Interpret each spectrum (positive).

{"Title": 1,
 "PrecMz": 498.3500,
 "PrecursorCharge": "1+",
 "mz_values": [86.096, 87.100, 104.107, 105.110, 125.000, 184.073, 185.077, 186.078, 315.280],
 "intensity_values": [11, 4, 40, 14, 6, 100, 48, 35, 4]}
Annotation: Fragments with one fitting formula: 104.107 C5H14NO+, 86.096 C5H12N+. No formula scored well. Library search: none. Eluted at 18.3 min.

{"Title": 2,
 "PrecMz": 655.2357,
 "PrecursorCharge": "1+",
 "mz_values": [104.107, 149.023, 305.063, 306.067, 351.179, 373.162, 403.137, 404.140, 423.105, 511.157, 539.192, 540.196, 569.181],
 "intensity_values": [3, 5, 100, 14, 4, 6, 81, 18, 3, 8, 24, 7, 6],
 "ion": ["", "C8H5O3+", "C13H14NaO7+", "", "C19H27O6+", "C19H26NaO6+", "C19H24NaO8+", "", "", "C25H28NaO10+", "C29H31O10+", "", ""]}
Annotation: Best ion formula, uncertain: C32H40NaO13+. Eluted at 18.3 min.

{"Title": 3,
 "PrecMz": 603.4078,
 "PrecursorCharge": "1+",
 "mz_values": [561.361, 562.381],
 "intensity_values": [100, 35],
 "ion": ["C27H54NaO10+ (loss of C3H6)", ""]}
Annotation: Ion C30H60NaO10+, likely [M+Na]+ of C30H60O10; structure open. This ion alone may not settle the call. Eluted at 18.5 min.

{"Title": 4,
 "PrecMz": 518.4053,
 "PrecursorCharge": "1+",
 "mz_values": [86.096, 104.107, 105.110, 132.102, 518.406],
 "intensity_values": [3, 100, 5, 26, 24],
 "ion": ["", "C5H14NO+", "", "C6H14NO2+", "C28H56NO7+ precursor"]}
Annotation: [M+H]+ of C28H55NO7; a weak lead is LDGCC 18:0, CCCCCCCCCCCCCCCCCC(=O)OCC(O)COC(OCC[N+](C)(C)C)C(=O)[O-] or something close to it. Eluted at 18.6 min.
Ranked candidates for C28H55NO7 [M+H]+: LDGCC 18:0, CCCCCCCCCCCCCCCCCC(=O)OCC(O)COC(OCC[N+](C)(C)C)C(=O)[O-], p=63% | other, p=37%

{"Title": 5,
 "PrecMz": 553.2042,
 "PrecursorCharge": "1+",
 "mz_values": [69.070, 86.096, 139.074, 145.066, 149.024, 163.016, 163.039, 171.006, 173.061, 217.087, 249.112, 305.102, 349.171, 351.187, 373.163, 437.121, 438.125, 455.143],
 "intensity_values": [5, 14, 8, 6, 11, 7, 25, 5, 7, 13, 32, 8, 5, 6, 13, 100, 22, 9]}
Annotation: Fragments with one fitting formula: 86.096 C5H12N+, 69.070 C5H9+. No formula scored well. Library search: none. Eluted at 18.7 min.

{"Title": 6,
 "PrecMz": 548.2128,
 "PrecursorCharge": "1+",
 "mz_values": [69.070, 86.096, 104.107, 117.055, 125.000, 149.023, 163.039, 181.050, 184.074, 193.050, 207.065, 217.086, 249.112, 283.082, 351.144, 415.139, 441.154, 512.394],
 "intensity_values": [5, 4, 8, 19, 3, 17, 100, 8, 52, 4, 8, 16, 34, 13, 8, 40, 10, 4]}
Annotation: Fragments with one fitting formula: 117.055 C5H9O3+, 104.107 C5H14NO+. No formula scored well. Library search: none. Eluted at 18.8 min.

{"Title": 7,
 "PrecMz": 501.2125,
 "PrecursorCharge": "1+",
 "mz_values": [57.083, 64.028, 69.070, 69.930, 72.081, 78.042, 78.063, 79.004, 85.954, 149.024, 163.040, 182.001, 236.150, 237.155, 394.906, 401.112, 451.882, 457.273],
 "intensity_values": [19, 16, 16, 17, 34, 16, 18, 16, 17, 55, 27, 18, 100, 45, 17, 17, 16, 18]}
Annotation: Best ion formula, uncertain: C27H33O9+. This scan alone may not settle the call. Eluted at 19.0 min.

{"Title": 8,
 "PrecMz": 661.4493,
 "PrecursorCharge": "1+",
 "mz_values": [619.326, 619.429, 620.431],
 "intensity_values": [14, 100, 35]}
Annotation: Ion formula C33H66NaO11+; adduct and structure open. This ion alone may not settle the call. Eluted at 19.1 min.

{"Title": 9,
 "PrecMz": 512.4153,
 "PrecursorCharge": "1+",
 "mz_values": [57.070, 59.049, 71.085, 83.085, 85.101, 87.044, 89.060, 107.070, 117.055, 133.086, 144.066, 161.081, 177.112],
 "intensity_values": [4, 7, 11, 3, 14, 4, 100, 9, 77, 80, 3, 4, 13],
 "ion": ["C4H9+", "C3H7O+", "C5H11+", "", "C6H13+", "", "C4H9O2+", "C4H11O3+", "C5H9O3+", "C6H13O3+", "", "C7H13O4+", "C8H17O4+"]}
Annotation: [M+NH4]+ of C26H54O8; a weak lead is Dodecylheptaglycol, CCCCCCCCCCCCOCCOCCOCCOCCOCCOCCOCCO or something close to it. Eluted at 19.1 min.
Ranked candidates for C26H54O8 [M+NH4]+: Dodecylheptaglycol, CCCCCCCCCCCCOCCOCCOCCOCCOCCOCCOCCO, p=60% | other, p=40%

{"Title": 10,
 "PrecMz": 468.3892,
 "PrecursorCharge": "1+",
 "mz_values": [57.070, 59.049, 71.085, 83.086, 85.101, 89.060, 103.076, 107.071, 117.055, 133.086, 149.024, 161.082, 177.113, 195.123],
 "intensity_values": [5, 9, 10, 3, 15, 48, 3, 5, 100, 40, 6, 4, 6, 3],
 "ion": ["C4H9+", "C3H7O+", "C5H11+", "", "C6H13+", "", "", "C4H11O3+", "C5H9O3+", "", "", "C7H13O4+", "", ""]}
Annotation: Ion C24H54NO7+, likely [M+NH4]+ of C24H50O7; structure open. Eluted at 19.1 min.
Ranked candidates for C24H50O7 [M+NH4]+: Hexaethylene glycol monododecyl ether, CCCCCCCCCCCCOCCOCCOCCOCCOCCOCCO, p=34% | CCCCCCCCCCC(C)OCCOCCOCCOCCOCCOCCO (in silico), p=5% | other, p=61%

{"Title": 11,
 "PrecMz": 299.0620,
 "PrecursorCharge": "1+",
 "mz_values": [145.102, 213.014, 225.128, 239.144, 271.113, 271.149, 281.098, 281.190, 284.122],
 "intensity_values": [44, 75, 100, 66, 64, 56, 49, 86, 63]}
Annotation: Best ion formula, uncertain: C9H15O11+. Possibly formed in the source. Eluted at 19.2 min.

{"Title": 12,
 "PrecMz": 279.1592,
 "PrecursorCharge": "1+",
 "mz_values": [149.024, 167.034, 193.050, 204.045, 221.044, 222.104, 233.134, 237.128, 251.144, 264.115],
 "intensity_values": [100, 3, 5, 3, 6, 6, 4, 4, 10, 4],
 "ion": ["C8H5O3+", "", "C10H9O4+ (loss of C6H14)", "", "", "", "", "", "", ""]}
Annotation: Ion C16H23O4+, likely [M+H]+ of C16H22O4; structure open. Class: Benzene and substituted derivatives. Eluted at 19.2 min.
Ranked candidates for C16H22O4 [M+H]+: Dibutyl phthalate, CCCCOC(=O)c1ccccc1C(=O)OCCCC, p=30% | Diisobutyl phthalate, CC(C)COC(=O)c1ccccc1C(=O)OCC(C)C, p=17% | other, p=53%

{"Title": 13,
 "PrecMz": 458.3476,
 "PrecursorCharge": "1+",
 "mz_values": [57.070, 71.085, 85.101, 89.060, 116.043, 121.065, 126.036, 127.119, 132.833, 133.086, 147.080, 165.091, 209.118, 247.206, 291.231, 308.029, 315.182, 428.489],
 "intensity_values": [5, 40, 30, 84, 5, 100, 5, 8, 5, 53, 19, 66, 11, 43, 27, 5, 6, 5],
 "ion": ["C4H9+", "C5H11+", "C6H13+", "", "", "C8H9O+", "", "", "", "", "C10H11O+", "C10H13O2+", "", "C17H27O+", "", "", "", ""]}
Annotation: [M+NH4]+ of C25H44O6; a weak lead is CCCCCCCCCc1ccc(OCCOCCOCCOCCOCCO)cc1 or something close to it. Eluted at 19.5 min.
Ranked candidates for C25H44O6 [M+NH4]+: CCCCCCCCCc1ccc(OCCOCCOCCOCCOCCO)cc1, p=17% | CCCCCCC(C)(C)c1ccc(OCCOCCOCCOCCOCCO)cc1, p=13% | other, p=70%

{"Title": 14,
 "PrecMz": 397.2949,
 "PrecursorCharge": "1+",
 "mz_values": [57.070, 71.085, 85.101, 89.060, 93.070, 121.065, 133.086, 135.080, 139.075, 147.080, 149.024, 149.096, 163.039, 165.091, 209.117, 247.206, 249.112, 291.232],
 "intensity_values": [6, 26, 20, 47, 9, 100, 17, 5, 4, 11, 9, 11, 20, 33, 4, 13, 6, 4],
 "ion": ["C4H9+", "C5H11+", "C6H13+", "", "C7H9+", "C8H9O+", "", "C9H11O+", "C8H11O2+", "C10H11O+", "C8H5O3+", "C10H13O+", "C9H7O3+", "C10H13O2+", "", "C17H27O+", "", ""]}
Annotation: [M+H]+ of C23H40O5; a weak lead is nonoxynol 4, CCCCCCCCCc1ccc(OCCOCCOCCOCCO)cc1 or something close to it. Eluted at 19.5 min.
Ranked candidates for C23H40O5 [M+H]+: CCCCCCC(C)(C)c1ccc(OCCOCCOCCOCCO)cc1, p=17% | nonoxynol 4, CCCCCCCCCc1ccc(OCCOCCOCCOCCO)cc1, p=15% | other, p=68%

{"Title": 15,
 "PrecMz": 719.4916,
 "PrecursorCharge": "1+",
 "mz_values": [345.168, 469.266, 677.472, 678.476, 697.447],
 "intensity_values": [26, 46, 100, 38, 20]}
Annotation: Best ion formula, uncertain: C36H72NaO12+. This ion alone may not settle the call. Eluted at 19.6 min.

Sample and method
Source given for the study: environmental samples
Acquired on: Q Exactive
Preparation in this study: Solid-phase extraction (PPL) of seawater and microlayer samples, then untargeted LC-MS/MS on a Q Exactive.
Study design: Marine mesocosm experiment with a phytoplankton bloom, sampling dissolved organic matter, total organic matter, sea surface microlayer and filters over about six weeks. Runs are dated daily, so the design is a time course across sample types.
Material: total organic matter
Extract: solid-phase extraction (PPL)
Setting: seaspray mesocosm
Study: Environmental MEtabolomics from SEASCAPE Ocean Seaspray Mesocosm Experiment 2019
